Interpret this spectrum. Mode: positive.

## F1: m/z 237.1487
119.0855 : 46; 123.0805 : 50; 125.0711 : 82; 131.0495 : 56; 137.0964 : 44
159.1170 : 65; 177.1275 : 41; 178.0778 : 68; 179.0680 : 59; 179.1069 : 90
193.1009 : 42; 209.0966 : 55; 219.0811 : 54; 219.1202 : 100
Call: Ion formula C14H21O3+; adduct and structure open. Estimated probability 0.92. tR 235 s.
Ranked candidates for C14H20O3 [M+H]+: CC(=O)OC1CCC2=C(C)C(=O)CCC2(C)C1 0.19; Eremopetasidione, CC(=O)C1=CC2(C)C(CCC(O)C2C)CC1=O 0.10; Laevinol e, CC(=O)C1C(=O)CCC2=CC(O)CC(C)C21C 0.05; Appenolide A, CC(=O)CCCCCC=CC1=C(C)C(=O)OC1 0.04; not listed 0.62
Assigned peaks: 179.1069 C11H15O2+ loss of C3H6O; 177.1275 C12H17O+ loss of C2H4O2; 159.1170 C12H15+ loss of C2H6O3; 137.0964 C9H13O+; 119.0855 C9H11+

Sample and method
Organism: Marinobacter
Instrument: Q Exactive
Preparation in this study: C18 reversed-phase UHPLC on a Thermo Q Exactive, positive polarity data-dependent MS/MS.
Treatment: iron 3 mM
Project: Bacterial inhibitory zone exp 20190118
Tags: bacteria
Accession: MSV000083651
